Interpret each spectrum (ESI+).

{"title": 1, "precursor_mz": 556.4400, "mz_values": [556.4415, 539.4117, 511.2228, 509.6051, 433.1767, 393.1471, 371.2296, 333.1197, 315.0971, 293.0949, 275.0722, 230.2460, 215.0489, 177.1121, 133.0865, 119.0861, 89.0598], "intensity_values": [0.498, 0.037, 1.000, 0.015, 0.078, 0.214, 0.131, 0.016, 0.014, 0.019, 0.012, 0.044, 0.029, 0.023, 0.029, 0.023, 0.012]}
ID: Tentative composition C28H62NO9+. tR 0.9 min.

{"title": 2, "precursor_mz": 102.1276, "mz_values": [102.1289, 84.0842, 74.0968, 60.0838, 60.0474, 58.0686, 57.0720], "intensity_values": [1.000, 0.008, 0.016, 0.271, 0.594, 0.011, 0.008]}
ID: Tentative composition C6H16N+. tR 0.9 min.

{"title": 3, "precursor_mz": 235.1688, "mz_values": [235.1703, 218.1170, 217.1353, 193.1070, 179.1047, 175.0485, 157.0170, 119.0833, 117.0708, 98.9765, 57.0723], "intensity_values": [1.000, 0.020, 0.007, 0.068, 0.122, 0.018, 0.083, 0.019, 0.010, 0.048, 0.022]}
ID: Tentative composition C15H23O2+. This scan alone may not settle the call. tR 1.0 min.

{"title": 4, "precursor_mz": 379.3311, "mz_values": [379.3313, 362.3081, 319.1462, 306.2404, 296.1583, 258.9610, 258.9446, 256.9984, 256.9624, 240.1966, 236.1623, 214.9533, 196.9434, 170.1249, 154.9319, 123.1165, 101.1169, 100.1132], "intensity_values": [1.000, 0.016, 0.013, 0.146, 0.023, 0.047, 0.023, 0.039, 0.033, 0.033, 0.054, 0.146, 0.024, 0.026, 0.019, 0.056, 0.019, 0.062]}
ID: Small ions: 123.1165 C9H15+, 100.1132 C6H14N+. tR 1.0 min.

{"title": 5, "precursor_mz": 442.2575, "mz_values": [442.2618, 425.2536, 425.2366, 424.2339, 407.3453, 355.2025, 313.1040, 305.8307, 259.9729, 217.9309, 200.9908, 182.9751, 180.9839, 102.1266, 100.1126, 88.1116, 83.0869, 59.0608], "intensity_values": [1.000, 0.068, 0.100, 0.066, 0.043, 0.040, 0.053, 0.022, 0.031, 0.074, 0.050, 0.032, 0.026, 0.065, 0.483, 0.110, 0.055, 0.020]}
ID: Small ions: 100.1126 C6H14N+, 88.1116 C5H14N+. Formula candidates: C19H41NO8P+, score 0.17. tR 0.9 min.

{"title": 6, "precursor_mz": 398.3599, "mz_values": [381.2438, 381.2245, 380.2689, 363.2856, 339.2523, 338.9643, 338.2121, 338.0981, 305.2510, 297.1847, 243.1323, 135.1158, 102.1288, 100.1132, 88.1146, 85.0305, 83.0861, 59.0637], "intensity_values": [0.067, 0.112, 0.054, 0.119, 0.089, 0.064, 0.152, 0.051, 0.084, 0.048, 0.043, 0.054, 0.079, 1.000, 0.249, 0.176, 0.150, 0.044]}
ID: Tentative composition C24H48NO3+. This scan alone may not settle the call. tR 1.0 min.
Peak formulas, by exact mass: 102.1288 = C6H16N+ | 100.1132 = C6H14N+ | 83.0861 = C6H11+

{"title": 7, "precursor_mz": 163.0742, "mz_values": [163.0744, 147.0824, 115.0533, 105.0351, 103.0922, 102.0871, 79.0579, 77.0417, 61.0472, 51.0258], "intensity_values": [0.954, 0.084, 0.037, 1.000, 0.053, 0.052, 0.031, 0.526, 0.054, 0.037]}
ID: Tentative composition C10H11O2+. May be an in-source fragment. Some main peaks are unassigned, so the spectrum may be mixed. tR 1.0 min.

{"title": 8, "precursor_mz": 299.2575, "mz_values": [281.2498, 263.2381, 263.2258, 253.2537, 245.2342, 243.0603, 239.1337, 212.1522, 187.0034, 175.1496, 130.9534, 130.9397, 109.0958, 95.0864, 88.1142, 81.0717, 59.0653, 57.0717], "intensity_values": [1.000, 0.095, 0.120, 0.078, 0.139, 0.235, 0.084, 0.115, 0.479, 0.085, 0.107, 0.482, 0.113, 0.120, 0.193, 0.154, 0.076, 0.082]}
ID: Composition C18H35O3+; not identified further. This scan alone may not settle the call. tR 1.0 min.

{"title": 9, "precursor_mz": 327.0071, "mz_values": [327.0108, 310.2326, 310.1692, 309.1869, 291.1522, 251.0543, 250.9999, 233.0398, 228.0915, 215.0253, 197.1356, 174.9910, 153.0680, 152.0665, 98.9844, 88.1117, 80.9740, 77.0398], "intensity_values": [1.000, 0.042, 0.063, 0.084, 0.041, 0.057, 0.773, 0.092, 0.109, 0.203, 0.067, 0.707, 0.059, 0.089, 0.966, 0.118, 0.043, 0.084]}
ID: C9H19Cl3O4P+; most likely C9H18Cl3O4P as [M+H]+. No structure assigned. tR 0.9 min.

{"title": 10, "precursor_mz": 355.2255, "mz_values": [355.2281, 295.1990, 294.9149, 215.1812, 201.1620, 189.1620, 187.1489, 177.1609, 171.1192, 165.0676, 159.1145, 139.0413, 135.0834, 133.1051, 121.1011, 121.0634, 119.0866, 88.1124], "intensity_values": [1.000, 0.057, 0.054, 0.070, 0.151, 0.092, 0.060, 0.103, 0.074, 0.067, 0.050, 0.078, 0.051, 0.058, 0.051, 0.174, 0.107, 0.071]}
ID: Tentative composition C23H31O3+. This scan alone may not settle the call. tR 1.0 min.

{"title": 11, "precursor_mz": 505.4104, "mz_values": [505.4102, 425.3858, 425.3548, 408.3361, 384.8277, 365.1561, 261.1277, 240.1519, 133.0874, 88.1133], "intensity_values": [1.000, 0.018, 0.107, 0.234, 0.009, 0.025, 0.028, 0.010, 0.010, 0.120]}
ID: Small ions: 88.1133 C5H14N+. Formula candidates: C29H53N4O3+, score 0.31. tR 0.9 min.

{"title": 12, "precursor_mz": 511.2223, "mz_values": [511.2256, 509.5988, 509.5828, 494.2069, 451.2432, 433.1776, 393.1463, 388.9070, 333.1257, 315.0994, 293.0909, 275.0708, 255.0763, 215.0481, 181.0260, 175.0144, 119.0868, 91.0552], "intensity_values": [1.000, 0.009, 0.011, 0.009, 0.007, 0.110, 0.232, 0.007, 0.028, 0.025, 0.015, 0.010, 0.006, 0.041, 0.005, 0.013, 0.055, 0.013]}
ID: Mass differences fit C6H6 to 433.1776. Small ions: 91.0552 C7H7+. tR 1.0 min.

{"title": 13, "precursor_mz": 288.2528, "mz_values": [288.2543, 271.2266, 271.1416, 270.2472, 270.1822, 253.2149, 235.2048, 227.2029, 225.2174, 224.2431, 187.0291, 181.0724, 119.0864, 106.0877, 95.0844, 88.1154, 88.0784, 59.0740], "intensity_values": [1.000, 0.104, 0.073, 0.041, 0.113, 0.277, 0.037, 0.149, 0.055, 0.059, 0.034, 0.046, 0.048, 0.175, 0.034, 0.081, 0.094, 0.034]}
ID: Composition C16H34NO3+; not identified further. This scan alone may not settle the call. tR 0.9 min.

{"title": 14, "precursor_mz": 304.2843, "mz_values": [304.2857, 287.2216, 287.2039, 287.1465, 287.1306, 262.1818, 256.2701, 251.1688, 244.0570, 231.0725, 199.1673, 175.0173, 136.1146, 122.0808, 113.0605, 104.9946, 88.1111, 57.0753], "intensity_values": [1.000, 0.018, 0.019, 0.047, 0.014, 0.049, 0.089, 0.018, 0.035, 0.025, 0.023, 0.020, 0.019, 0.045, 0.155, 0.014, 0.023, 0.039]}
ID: Tentative composition C17H38NO3+. tR 0.9 min.

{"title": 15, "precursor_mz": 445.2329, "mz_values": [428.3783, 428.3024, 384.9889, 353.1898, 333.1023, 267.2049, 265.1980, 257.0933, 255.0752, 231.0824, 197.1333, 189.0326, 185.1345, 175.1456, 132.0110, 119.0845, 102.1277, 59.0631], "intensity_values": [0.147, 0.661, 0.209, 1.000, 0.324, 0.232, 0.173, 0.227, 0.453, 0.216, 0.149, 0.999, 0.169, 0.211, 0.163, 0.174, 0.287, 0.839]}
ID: Small ions: 102.1277 C6H16N+. tR 1.0 min.

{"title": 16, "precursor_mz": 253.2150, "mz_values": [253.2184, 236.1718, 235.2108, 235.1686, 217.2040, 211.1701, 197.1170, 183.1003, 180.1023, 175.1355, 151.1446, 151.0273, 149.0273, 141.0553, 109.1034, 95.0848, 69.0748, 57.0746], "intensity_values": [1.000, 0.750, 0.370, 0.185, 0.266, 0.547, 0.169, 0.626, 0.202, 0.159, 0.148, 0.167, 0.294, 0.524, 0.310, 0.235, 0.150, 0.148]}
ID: Tentative composition C16H29O2+. This scan alone may not settle the call. tR 0.7 min.

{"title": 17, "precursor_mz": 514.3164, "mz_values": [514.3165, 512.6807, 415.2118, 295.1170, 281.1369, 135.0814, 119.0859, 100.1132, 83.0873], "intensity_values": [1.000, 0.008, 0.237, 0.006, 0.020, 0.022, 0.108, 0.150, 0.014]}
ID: Formula candidates: C30H44NO6+, score 0.61. Assuming C30H44NO6+: fragment formulas: 415.2118 C24H31O6+, 281.1369 C15H21O5+, 135.0814 C9H11O+, 119.0859 C9H11+, 100.1132 C6H14N+. tR 0.7 min.

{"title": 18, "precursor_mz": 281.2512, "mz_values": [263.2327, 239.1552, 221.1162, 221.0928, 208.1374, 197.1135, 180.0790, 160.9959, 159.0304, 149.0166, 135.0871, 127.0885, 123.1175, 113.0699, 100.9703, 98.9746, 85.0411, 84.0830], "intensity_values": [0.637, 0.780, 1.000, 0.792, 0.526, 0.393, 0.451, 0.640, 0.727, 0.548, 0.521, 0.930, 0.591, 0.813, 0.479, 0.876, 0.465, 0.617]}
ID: Unknown. tR 0.9 min.

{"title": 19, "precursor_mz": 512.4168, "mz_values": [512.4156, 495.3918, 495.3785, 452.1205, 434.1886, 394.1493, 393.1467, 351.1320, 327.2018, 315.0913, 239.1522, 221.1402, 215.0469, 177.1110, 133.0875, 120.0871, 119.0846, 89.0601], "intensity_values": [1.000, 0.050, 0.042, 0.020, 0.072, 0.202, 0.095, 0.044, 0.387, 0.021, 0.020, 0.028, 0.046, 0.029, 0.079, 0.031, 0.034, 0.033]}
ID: C26H58NO8+; most likely C26H54O8 as [M+NH4]+. No structure assigned. tR 0.9 min.

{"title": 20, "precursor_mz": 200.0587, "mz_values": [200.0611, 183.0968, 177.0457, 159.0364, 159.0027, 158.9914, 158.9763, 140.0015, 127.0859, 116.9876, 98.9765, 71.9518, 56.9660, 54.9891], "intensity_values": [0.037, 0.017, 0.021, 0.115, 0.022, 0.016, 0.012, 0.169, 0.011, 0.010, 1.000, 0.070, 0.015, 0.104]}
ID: Likely calcium adduct ion: CaC7H14NO3+. tR 1.0 min.

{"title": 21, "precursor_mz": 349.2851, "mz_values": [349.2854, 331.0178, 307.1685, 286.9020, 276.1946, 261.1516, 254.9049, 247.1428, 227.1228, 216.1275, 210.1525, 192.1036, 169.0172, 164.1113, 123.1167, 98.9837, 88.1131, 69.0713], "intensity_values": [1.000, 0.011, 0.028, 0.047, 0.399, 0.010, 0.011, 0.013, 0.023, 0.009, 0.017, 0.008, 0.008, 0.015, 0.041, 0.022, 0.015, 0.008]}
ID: C21H37N2O2+; most likely C21H36N2O2 as [M+H]+. No structure assigned. This scan alone may not settle the call. tR 0.9 min.
Peak formulas, by exact mass: 349.2854 = C21H37N2O2+ (precursor) | 276.1946 = C17H26NO2+ (loss of C4H11N) | 123.1167 = C9H15+

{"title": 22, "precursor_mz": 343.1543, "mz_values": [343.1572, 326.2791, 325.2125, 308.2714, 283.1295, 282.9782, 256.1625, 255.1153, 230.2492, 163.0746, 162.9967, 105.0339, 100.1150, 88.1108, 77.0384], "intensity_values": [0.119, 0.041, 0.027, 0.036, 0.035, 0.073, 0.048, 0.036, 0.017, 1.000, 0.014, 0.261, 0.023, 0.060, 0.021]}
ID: Likely Di(propylene glycol) dibenzoate, CC(COCC(C)OC(=O)c1ccccc1)OC(=O)c1ccccc1 or a close isomer (C20H22O5, [M+H]+). This scan alone may not settle the call. tR 0.9 min.
Peak formulas, by exact mass: 343.1572 = C20H23O5+ (precursor) | 163.0746 = C10H11O2+ | 105.0339 = C7H5O+
Structure candidates for C20H22O5 [M+H]+, most likely first: Di(propylene glycol) dibenzoate, CC(COCC(C)OC(=O)c1ccccc1)OC(=O)c1ccccc1 47% | 3-(3-benzoyloxypropoxy)propyl benzoate, O=C(OCCCOCCCOC(=O)c1ccccc1)c1ccccc1 7% | 2-(2-benzoyloxypropoxy)propyl benzoate, CC(COC(=O)c1ccccc1)OCC(C)OC(=O)c1ccccc1 7% | none of these 39%

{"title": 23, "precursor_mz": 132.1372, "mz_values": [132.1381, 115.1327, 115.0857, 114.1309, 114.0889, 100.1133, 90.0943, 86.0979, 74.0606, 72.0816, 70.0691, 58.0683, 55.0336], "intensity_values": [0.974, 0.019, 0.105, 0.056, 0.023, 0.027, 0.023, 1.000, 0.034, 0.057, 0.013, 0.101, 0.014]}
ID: Small ions: 72.0816 C4H10N+. tR 0.9 min.

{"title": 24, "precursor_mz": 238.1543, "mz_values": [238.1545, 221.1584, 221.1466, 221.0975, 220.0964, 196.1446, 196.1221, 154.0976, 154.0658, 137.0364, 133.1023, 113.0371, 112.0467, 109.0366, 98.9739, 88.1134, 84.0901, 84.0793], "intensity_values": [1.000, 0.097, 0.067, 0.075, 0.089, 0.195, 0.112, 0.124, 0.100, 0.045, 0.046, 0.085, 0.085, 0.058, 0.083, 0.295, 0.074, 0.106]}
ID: Mass differences fit C2H2O to 196.1446. Small ions: 133.1023 C10H13+. tR 1.0 min.

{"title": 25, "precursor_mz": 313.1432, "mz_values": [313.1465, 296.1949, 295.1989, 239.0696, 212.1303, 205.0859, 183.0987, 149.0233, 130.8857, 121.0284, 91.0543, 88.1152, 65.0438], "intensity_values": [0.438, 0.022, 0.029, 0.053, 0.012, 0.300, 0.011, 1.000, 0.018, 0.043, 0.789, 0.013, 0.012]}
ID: Likely Benzyl butyl phthalate, CCCCOC(=O)c1ccccc1C(=O)OCc1ccccc1 or a close isomer (C19H20O4, [M+H]+). Likely class: Benzene and substituted derivatives. tR 1.0 min.
Peak formulas, by exact mass: 313.1465 = C19H21O4+ (precursor) | 239.0696 = C15H11O3+ (loss of C4H10O) | 205.0859 = C12H13O3+ | 149.0233 = C8H5O3+ | 121.0284 = C7H5O2+ | 91.0543 = C7H7+
Structure candidates for C19H20O4 [M+H]+, most likely first: Benzyl butyl phthalate, CCCCOC(=O)c1ccccc1C(=O)OCc1ccccc1 45% | none of these 55%

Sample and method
Sample origin: Mus musculus
Study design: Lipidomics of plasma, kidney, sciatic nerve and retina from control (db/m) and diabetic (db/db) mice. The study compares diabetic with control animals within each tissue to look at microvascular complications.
Run details: genotype: db/m; enos background: +/+; material: retina; health: control
Project: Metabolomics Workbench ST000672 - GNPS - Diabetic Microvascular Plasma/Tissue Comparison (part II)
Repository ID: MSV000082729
